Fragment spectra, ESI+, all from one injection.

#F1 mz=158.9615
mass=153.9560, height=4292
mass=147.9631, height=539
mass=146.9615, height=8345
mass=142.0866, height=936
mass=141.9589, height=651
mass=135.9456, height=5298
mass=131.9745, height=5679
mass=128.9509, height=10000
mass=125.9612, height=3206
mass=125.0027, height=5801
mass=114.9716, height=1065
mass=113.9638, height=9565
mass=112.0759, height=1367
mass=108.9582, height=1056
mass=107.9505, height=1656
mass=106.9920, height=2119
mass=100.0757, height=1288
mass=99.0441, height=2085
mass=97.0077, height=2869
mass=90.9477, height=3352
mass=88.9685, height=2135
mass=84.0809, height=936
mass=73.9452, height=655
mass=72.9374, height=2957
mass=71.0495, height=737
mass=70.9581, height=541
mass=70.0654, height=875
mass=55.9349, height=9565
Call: Reads as inorganic or metal-containing ion. Observed at 0.9 min.

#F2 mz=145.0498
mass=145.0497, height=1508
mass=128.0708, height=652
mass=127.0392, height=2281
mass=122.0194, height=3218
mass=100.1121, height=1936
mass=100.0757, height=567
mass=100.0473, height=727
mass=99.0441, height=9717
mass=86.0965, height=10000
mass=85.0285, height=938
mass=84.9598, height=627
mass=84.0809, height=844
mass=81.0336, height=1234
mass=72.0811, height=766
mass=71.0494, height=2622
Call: Mass differences fit H2O to 127.0392, CH2O2 to 99.0441, CH2O2 + H2O to 81.0336, C2H2O3 to 71.0494. Fragments with one fitting formula: 85.0285 C4H5O2+. Observed at 0.9 min.

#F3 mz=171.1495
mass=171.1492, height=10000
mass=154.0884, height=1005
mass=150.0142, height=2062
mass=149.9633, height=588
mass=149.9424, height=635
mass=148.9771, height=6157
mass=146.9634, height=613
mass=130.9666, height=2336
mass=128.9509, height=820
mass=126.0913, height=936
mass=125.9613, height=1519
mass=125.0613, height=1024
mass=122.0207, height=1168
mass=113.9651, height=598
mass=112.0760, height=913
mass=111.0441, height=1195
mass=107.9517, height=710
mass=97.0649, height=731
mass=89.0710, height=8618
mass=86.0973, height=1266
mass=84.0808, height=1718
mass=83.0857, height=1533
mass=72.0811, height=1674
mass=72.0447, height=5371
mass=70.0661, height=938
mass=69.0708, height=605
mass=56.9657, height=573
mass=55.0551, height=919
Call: Likely formula C9H18N2O ([M+H]+, ion C9H19N2O+). Observed at 0.9 min.
Assigned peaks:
m/z 55.0551 C4H7+
m/z 69.0708 C5H9+
m/z 70.0661 C4H8N+
m/z 72.0447 C3H6NO+ (loss of C6H13N)
m/z 72.0811 C4H10N+ (loss of C5H9NO)
m/z 83.0857 C6H11+ (loss of C3H8N2O)
m/z 84.0808 C5H10N+ (loss of C4H9NO)
m/z 86.0973 C5H12N+ (loss of C4H7NO)
m/z 89.0710 C3H9N2O+ (loss of C6H10)
m/z 97.0649 C6H9O+ (loss of C3H10N2)
m/z 112.0760 C6H10NO+ (loss of C3H9N)
m/z 126.0913 C7H12NO+ (loss of C2H7N)
m/z 171.1492 C9H19N2O+ (precursor)

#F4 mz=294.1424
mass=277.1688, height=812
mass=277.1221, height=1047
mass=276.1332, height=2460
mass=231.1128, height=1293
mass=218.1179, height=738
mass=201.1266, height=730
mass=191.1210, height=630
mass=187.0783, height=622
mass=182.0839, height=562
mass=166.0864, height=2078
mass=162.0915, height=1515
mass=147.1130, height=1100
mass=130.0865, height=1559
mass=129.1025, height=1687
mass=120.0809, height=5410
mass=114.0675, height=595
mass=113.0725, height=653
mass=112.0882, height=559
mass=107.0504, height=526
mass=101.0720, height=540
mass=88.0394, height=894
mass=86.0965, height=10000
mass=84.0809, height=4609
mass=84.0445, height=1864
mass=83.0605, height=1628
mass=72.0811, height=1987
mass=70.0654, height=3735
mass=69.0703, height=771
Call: Likely formula C14H19N3O4 ([M+H]+, ion C14H20N3O4+). Observed at 0.9 min.
Assigned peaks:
m/z 69.0703 C5H9+
m/z 70.0654 C4H8N+
m/z 72.0811 C4H10N+
m/z 83.0605 C4H7N2+
m/z 84.0445 C4H6NO+
m/z 84.0809 C5H10N+
m/z 86.0965 C5H12N+
m/z 88.0394 C3H6NO2+
m/z 101.0720 C4H9N2O+
m/z 107.0504 C7H7O+
m/z 120.0809 C8H10N+
m/z 129.1025 C6H13N2O+
m/z 130.0865 C6H12NO2+
m/z 147.1130 C6H15N2O2+
m/z 162.0915 C10H12NO+
m/z 166.0864 C9H12NO2+
m/z 218.1179 C13H16NO2+ (loss of CH4N2O2)
m/z 231.1128 C13H15N2O2+ (loss of CH5NO2)
m/z 276.1332 C14H18N3O3+ (loss of H2O)

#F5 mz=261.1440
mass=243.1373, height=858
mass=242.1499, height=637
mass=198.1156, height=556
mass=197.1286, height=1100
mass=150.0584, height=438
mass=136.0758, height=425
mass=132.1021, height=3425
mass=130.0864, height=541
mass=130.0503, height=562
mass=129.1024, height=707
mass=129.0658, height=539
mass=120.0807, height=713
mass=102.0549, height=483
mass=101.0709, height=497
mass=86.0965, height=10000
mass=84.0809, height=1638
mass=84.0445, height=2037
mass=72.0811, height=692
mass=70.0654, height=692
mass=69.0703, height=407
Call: Tentatively gamma-Glutamylleucine, CC(C)CC(NC(=O)CCC(N)C(=O)O)C(=O)O or a related isomer (C11H20N2O5, [M+H]+). Likely class: Carboxylic acids and derivatives. Observed at 1.0 min.
Ranked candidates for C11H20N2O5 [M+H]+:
0.53 gamma-Glutamylleucine, CC(C)CC(NC(=O)CCC(N)C(=O)O)C(=O)O
0.15 gamma-Glu-Ile, CCC(C)C(NC(=O)CCC(N)C(=O)O)C(=O)O
0.08 2-[[(4S)-4-amino-4-carboxybutanoyl]amino]hexanoic acid, CCCCC(NC(=O)CCC(N)C(=O)O)C(=O)O
0.24 other
Assigned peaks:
m/z 69.0703 C5H9+
m/z 70.0654 C4H8N+
m/z 72.0811 C4H10N+
m/z 84.0445 C4H6NO+
m/z 84.0809 C5H10N+
m/z 86.0965 C5H12N+
m/z 101.0709 C4H9N2O+
m/z 102.0549 C4H8NO2+
m/z 120.0807 C8H10N+
m/z 129.0658 C5H9N2O2+
m/z 129.1024 C6H13N2O+
m/z 130.0503 C5H8NO3+
m/z 130.0864 C6H12NO2+
m/z 132.1021 C6H14NO2+
m/z 136.0758 C8H10NO+
m/z 197.1286 C10H17N2O2+ (loss of CH2O2 + H2O)

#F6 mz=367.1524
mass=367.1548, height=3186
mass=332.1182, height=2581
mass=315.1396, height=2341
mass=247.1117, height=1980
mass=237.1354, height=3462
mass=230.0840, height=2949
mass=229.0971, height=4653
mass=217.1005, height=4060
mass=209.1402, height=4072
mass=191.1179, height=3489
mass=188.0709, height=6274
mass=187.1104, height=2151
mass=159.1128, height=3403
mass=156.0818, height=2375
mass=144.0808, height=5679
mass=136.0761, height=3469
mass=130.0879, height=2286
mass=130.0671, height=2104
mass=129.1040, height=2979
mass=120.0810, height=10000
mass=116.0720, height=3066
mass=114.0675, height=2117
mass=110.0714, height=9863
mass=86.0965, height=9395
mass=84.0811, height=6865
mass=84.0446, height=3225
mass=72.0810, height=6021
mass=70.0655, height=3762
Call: Ion formula probably C17H23N2O7+. Observed at 1.0 min.
Assigned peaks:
m/z 70.0655 C4H8N+
m/z 72.0810 C4H10N+
m/z 84.0446 C4H6NO+
m/z 84.0811 C5H10N+
m/z 86.0965 C5H12N+
m/z 116.0720 C5H10NO2+
m/z 120.0810 C8H10N+
m/z 136.0761 C8H10NO+
m/z 144.0808 C10H10N+
m/z 156.0818 C11H10N+
m/z 159.1128 C7H15N2O2+
m/z 187.1104 C13H15O+
m/z 188.0709 C11H10NO2+
m/z 191.1179 C11H15N2O+
m/z 229.0971 C13H13N2O2+

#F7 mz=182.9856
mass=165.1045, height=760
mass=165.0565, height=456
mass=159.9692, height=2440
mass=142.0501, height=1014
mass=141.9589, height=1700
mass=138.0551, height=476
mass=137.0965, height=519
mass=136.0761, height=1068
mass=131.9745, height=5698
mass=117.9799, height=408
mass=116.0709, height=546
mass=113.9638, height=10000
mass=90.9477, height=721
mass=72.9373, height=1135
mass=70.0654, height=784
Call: Reads as inorganic or metal-containing ion. Observed at 1.0 min.

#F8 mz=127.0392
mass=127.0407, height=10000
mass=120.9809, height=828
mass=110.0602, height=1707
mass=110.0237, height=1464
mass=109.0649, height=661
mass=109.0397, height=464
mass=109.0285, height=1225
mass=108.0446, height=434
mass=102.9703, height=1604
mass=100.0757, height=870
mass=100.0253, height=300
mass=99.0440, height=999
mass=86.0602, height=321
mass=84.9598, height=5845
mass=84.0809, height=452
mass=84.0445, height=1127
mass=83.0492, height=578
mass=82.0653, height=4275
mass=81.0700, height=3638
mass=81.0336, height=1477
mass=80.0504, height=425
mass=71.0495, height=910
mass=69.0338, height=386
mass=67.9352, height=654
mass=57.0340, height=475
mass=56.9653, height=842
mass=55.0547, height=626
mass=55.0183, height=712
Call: Mass differences fit H2O to 109.0285, CO to 99.0440, CH2O2 to 81.0336. Fragments with one fitting formula: 57.0340 C3H5O+, 55.0547 C4H7+, 55.0183 C3H3O+. Observed at 1.0 min.

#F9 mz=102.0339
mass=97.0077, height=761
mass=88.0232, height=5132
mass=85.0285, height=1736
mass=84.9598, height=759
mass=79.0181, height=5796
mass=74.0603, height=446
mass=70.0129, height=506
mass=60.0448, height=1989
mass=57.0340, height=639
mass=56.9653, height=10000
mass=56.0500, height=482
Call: Unknown. Observed at 1.0 min.

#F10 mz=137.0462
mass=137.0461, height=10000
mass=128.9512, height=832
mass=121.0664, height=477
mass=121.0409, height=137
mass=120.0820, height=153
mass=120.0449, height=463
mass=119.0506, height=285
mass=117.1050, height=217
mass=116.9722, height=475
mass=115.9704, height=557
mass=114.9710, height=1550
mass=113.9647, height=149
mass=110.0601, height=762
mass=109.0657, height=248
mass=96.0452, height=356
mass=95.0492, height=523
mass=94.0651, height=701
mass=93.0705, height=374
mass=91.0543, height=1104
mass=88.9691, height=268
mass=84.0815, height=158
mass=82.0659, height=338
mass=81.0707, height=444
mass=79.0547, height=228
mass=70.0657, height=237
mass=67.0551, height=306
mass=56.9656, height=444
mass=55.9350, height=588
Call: Ion formula probably C5H5N4O+. Possibly formed in the source. Observed at 1.0 min.

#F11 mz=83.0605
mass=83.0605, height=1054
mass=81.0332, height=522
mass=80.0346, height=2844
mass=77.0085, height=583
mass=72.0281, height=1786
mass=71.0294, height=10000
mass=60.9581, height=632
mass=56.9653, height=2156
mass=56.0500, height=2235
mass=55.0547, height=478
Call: Ion formula probably C4H7N2+. This spectrum alone may not be enough to confirm it. Some main peaks are unassigned, so the spectrum may be mixed. Observed at 1.1 min.

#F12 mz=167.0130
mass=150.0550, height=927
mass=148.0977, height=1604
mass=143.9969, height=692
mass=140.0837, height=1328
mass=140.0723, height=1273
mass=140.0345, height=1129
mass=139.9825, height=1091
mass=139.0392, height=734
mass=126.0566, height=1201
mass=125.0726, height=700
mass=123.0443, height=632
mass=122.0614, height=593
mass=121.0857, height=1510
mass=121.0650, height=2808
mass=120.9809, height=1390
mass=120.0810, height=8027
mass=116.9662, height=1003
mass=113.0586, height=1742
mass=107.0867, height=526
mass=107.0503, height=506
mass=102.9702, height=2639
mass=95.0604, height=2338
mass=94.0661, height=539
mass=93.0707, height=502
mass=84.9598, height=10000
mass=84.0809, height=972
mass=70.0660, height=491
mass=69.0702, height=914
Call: Reads as inorganic or metal-containing ion. This scan alone may not settle the call. Observed at 1.1 min.

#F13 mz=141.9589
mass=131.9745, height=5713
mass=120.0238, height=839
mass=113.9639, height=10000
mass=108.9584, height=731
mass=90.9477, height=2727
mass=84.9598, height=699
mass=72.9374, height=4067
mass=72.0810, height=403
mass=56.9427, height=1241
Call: Reads as inorganic or metal-containing ion. Observed at 1.1 min.

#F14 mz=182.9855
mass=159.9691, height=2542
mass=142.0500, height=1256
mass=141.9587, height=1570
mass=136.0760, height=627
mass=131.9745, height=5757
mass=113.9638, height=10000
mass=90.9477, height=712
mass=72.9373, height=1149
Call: Reads as inorganic or metal-containing ion. Observed at 1.2 min.

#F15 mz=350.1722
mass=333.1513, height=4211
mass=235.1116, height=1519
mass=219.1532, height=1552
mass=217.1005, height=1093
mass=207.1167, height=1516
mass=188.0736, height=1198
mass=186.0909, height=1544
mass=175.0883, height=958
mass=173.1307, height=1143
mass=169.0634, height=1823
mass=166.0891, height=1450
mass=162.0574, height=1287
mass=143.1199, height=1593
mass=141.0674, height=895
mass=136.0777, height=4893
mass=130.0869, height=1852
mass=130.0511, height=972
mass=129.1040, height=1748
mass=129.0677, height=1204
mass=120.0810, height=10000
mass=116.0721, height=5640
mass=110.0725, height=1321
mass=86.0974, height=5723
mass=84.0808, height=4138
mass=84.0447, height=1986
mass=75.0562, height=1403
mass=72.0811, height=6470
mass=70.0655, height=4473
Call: Tentatively Ala-Tyr-Pro, CC(N)C(=O)NC(Cc1ccc(O)cc1)C(=O)N1CCCC1C(=O)O or a related isomer (C17H23N3O5, [M+H]+). This scan alone may not settle the call. Observed at 1.2 min.
Assigned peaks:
m/z 70.0655 C4H8N+
m/z 72.0811 C4H10N+
m/z 75.0562 C2H7N2O+
m/z 84.0447 C4H6NO+
m/z 84.0808 C5H10N+
m/z 86.0974 C5H12N+
m/z 120.0810 C8H10N+
m/z 130.0511 C5H8NO3+
m/z 130.0869 C6H12NO2+
m/z 186.0909 C12H12NO+
m/z 207.1167 C16H15+

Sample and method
Sample origin: Mus musculus
Mass spectrometer: Q-Exactive
Preparation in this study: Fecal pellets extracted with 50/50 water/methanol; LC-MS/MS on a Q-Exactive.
Sample: cage: 10; time: collection 1; genotype: LDLR knockout; medium: high-fat diet; treatment: intermittent hypoxia (IHH); setting: In chamber; latitude and longitude as deposited: 32.84 N, 117.26 W; extract: 50/50 water/methanol; material: feces; dose: 4 weeks
Project: Mouse Fecal Metabolites
